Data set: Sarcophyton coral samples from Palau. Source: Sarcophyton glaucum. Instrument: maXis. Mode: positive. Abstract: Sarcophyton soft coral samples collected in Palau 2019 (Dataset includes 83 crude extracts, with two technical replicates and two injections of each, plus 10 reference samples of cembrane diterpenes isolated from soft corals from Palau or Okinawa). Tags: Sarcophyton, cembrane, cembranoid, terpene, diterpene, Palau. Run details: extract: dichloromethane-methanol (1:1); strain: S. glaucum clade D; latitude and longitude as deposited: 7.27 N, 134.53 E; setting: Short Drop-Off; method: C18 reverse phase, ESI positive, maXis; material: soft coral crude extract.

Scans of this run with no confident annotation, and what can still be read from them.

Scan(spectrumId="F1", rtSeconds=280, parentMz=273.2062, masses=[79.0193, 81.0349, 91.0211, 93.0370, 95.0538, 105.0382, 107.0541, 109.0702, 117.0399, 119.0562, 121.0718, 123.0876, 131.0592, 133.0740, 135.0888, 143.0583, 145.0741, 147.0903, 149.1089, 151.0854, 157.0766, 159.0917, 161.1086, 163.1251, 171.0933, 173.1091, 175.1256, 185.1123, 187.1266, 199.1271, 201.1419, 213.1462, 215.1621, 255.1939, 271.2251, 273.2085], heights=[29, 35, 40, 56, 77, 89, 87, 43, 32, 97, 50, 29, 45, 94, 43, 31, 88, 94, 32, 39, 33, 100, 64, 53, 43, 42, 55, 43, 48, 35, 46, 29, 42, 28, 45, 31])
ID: Losses from the precursor: H2O to 255.1939. Formula: undetermined. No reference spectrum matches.

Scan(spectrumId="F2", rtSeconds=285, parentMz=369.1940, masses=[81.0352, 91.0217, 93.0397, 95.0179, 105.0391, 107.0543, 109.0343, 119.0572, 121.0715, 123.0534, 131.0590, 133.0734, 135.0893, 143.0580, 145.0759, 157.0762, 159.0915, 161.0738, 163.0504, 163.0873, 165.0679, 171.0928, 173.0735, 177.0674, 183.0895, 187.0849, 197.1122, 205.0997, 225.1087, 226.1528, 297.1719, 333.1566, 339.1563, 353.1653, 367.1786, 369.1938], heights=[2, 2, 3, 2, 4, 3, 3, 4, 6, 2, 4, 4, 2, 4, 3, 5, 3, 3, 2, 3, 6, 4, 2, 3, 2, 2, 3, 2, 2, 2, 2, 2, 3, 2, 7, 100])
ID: Low-mass fragments fit 145.0759 C9H9N2+. Formula: undetermined. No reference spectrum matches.

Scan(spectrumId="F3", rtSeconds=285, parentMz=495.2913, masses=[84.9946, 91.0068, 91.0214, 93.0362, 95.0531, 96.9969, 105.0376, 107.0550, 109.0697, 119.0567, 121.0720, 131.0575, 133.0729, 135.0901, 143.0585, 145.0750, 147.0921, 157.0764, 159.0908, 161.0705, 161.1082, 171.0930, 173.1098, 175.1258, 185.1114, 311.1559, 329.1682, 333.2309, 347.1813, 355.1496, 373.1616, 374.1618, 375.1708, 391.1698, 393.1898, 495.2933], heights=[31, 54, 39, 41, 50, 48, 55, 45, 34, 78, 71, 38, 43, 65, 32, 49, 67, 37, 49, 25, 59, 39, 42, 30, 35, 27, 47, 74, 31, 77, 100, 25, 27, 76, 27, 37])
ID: Low-mass fragments fit 161.0705 C9H9N2O+. Formula: undetermined. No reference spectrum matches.

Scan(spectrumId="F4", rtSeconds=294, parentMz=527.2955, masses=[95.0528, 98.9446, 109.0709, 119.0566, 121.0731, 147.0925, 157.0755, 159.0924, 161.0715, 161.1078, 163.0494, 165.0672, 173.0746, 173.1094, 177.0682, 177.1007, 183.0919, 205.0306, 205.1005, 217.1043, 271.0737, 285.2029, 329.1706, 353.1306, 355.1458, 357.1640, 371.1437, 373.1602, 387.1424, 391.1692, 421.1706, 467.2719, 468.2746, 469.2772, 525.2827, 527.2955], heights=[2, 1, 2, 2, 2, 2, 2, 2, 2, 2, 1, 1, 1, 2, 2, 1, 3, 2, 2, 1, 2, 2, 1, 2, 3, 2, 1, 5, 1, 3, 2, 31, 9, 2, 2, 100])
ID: Low-mass fragments fit 161.1078 C10H13N2+. Formula: undetermined. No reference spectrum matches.

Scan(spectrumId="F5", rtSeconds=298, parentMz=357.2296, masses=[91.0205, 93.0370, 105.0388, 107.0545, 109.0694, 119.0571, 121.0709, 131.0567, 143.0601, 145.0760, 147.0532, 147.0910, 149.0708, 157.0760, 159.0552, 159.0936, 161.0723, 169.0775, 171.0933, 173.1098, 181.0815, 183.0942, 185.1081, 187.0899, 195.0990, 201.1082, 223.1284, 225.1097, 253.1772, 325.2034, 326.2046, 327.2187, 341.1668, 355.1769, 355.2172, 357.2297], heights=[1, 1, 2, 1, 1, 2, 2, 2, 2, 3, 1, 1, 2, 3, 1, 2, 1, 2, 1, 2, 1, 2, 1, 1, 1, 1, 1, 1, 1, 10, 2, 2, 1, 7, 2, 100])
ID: Losses from the precursor: CH2O to 327.2187, CH4O to 325.2034. Low-mass fragments fit 145.0760 C9H9N2+. Formula: undetermined. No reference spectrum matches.

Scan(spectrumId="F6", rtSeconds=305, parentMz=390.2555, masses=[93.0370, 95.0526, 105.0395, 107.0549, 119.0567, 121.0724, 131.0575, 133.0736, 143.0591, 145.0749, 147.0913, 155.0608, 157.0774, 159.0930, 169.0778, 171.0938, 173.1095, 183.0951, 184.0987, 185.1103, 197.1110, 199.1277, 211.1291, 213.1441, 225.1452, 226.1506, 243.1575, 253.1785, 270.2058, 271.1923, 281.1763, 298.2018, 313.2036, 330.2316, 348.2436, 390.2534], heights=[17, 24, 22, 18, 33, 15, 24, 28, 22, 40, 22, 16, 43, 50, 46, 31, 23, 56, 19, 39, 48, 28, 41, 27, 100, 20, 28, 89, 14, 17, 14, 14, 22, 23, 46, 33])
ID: Losses from the precursor: C2H2O to 348.2436. Low-mass fragments fit 155.0608 C10H7N2+. Formula: undetermined. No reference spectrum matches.

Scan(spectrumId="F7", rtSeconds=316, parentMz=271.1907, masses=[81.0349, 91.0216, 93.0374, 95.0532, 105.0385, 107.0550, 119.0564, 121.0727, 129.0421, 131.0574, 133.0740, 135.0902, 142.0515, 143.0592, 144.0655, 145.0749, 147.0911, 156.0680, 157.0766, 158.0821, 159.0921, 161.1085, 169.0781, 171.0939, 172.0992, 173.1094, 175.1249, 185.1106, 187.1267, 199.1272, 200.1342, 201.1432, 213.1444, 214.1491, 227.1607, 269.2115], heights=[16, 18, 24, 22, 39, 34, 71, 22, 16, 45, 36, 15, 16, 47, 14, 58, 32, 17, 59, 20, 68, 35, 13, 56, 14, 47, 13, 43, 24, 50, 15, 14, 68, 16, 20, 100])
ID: Formula: undetermined. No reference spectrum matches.

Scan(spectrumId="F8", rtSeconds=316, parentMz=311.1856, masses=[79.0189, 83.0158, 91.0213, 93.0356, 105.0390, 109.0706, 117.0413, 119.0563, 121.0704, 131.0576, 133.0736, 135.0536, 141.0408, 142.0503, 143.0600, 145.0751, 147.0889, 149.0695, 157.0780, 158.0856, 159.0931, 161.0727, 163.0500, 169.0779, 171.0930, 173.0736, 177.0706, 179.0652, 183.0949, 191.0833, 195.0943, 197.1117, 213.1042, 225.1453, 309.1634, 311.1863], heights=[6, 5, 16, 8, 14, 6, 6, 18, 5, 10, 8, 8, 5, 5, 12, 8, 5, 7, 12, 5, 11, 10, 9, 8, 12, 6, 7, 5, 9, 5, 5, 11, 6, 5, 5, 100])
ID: Formula: undetermined. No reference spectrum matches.

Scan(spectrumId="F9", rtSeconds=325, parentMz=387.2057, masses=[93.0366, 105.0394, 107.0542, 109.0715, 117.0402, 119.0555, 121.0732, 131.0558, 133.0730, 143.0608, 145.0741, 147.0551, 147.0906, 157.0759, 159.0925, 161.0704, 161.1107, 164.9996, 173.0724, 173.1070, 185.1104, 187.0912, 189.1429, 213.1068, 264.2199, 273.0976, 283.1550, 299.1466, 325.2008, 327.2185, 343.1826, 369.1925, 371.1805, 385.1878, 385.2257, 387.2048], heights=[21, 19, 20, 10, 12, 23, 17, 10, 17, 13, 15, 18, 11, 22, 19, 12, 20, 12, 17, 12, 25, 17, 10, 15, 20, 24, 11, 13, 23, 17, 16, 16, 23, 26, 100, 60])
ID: Formula: undetermined. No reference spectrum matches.

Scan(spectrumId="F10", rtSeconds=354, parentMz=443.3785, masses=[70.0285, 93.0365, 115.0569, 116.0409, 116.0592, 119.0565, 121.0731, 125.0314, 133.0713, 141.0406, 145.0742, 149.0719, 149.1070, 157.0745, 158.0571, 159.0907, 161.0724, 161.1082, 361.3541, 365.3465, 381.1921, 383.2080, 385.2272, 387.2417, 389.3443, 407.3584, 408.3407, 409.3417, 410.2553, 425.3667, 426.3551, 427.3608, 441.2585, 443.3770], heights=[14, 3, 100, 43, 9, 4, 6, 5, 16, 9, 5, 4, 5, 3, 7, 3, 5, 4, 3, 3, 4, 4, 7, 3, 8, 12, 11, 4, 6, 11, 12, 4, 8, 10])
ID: Losses from the precursor: H2O to 425.3667, H2O + NH3 to 408.3407. Low-mass fragments fit 70.0285 C3H4NO+. Formula: undetermined. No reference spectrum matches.

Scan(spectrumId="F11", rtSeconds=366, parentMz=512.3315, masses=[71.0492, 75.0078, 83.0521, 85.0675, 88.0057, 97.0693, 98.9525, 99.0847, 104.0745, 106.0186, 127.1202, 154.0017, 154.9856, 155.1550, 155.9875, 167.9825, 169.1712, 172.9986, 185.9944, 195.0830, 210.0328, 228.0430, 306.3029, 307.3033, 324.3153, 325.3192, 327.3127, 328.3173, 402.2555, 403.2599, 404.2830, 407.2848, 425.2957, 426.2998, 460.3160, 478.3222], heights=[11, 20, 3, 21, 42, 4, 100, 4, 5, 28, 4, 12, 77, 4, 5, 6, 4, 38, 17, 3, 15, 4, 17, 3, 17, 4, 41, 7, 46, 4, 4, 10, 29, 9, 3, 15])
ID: Low-mass fragments fit 75.0078 C2H3O3+, 71.0492 C4H7O+. Formula: undetermined. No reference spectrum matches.

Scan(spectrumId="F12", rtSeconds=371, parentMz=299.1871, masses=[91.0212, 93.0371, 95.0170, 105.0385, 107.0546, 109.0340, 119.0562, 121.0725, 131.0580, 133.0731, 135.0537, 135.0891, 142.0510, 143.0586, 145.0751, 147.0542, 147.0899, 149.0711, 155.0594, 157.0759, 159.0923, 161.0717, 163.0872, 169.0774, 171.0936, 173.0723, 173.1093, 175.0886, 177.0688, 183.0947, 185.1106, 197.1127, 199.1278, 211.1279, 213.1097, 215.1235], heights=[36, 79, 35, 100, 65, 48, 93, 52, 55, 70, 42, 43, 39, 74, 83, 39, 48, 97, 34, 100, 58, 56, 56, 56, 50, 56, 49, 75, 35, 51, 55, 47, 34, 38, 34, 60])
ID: Formula: undetermined. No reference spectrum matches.

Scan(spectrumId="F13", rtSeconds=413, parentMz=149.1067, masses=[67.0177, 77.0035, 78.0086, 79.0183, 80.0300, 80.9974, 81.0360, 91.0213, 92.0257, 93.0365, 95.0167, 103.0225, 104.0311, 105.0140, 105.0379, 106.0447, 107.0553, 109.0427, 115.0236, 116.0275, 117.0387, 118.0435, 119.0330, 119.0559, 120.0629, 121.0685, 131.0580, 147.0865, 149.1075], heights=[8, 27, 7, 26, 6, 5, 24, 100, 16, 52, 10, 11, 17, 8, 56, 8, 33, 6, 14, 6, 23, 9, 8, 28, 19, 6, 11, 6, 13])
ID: Formula: undetermined. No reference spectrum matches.

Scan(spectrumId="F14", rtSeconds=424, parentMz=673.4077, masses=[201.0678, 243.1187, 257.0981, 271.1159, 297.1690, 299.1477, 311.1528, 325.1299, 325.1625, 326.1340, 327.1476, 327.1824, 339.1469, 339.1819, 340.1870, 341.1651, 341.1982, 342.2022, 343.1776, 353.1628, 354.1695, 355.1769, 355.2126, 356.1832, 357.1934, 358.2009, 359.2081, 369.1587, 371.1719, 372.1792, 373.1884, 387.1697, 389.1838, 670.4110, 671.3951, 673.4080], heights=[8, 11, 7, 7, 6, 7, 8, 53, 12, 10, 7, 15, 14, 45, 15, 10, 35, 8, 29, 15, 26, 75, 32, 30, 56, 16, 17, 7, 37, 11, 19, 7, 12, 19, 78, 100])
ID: Ion formula probably C40H58NaO7+. Another ion of the same compound would help confirm this.

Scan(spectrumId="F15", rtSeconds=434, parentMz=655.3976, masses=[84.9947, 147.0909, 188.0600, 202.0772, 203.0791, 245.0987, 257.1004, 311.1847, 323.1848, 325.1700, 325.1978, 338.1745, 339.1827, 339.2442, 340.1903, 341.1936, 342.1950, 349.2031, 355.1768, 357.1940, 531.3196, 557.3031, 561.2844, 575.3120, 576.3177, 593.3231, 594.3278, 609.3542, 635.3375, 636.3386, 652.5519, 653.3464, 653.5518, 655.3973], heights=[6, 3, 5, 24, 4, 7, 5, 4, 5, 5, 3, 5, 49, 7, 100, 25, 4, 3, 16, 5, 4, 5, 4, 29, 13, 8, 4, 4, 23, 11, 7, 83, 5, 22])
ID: Ion formula probably C40H56NaO6+. This scan alone may not settle the call.

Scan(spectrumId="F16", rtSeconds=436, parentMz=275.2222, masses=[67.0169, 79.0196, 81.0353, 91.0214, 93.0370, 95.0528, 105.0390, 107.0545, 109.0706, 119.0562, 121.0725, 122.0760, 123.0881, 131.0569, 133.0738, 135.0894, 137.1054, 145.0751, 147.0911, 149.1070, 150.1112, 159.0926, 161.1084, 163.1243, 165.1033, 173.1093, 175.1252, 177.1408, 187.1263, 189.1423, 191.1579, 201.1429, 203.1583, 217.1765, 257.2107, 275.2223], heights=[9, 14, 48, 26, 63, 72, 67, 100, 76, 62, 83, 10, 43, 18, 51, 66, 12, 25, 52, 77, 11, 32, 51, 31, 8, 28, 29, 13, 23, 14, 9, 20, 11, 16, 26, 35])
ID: Losses from the precursor: H2O to 257.2107. Low-mass fragments fit 149.1070 C9H13N2+. Formula: undetermined. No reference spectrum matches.
